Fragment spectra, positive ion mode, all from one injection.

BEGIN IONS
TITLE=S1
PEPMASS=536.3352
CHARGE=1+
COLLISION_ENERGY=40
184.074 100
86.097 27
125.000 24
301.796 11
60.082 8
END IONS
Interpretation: Ion C26H51NO8P+, likely [M+H]+ of C26H50NO8P; structure open. Likely class: Glycerophospholipids. Confidence 0.87. tR 1.4 min.
Peak formulas, by exact mass: 184.074: C5H15NO4P+; 125.000: C2H6O4P+; 86.097: C5H12N+; 60.082: C3H10N+

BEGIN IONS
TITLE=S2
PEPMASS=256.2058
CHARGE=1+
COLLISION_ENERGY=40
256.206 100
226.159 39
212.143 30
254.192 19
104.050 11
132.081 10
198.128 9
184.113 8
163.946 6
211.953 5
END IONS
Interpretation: Ion C18H26N+, likely [M+H]+ of C18H25N; structure open. Confidence 0.85. tR 1.4 min.
Peak formulas, by exact mass: 256.206: precursor; 226.159: C16H20N+ (C2H6 lost); 198.128: C14H16N+ (C4H10 lost); 184.113: C13H14N+ (C5H12 lost); 132.081: C9H10N+; 104.050: C7H6N+
Ranked candidates for C18H25N [M+H]+: 3,5-diethyl-1-phenyl-2-propyl-2H-pyridine, CCCC1C(CC)=CC(CC)=CN1c1ccccc1, p=0.38; 2,3,4-tripropylquinoline, CCCc1nc2ccccc2c(CCC)c1CCC, p=0.03; something else, p=0.59

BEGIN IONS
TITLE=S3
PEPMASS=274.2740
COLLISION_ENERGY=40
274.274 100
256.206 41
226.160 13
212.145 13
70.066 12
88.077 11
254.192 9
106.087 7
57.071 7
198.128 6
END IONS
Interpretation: Composition C16H36NO2+; not identified further. tR 1.4 min.

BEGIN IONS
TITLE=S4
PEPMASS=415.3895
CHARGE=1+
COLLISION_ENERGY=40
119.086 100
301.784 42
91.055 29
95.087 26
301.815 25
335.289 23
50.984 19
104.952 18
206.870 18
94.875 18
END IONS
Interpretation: Small ions: 119.086 C9H11+, 95.087 C7H11+, 91.055 C7H7+. tR 1.4 min.

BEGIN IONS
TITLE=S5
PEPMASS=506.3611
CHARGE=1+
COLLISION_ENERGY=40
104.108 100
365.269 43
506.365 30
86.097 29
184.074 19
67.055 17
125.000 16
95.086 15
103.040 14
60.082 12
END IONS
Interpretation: Likely the lipid LPC O-18:2 (C26H52NO6P, [M+H]+). Confidence 0.72. The spectrum may be mixed. tR 1.4 min.
Peak formulas, by exact mass: 506.365: precursor; 184.074: C5H15NO4P+; 125.000: C2H6O4P+; 104.108: C5H14NO+; 103.040: C4H7O3+; 95.086: C7H11+; 86.097: C5H12N+; 67.055: C5H7+; 60.082: C3H10N+

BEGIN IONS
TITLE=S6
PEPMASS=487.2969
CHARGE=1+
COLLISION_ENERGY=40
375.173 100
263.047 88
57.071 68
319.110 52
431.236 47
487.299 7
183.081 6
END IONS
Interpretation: Composition C29H44O4P+; not identified further. tR 1.5 min.

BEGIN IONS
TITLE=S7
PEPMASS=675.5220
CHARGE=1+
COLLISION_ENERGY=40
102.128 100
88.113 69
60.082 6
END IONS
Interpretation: Small ions: 102.128 C6H16N+, 88.113 C5H14N+. tR 1.5 min.

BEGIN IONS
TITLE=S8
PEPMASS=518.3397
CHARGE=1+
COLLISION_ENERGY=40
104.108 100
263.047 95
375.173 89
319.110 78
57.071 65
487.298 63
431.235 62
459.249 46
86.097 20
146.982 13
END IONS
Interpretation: Small ions: 104.108 C5H14NO+, 86.097 C5H12N+. tR 1.5 min.

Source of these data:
Source: Homo sapiens; Rickettsia parkeri
Acquired on: Thermo Q Exactive HF hybrid Orbitrap
Study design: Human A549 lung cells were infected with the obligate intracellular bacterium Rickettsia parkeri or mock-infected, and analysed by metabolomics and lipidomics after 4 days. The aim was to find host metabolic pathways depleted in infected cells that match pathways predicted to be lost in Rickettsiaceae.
Strain: A549
Material: A549 cells
Time: 4 days
Treatment: Rickettsia parkeri infection
Project: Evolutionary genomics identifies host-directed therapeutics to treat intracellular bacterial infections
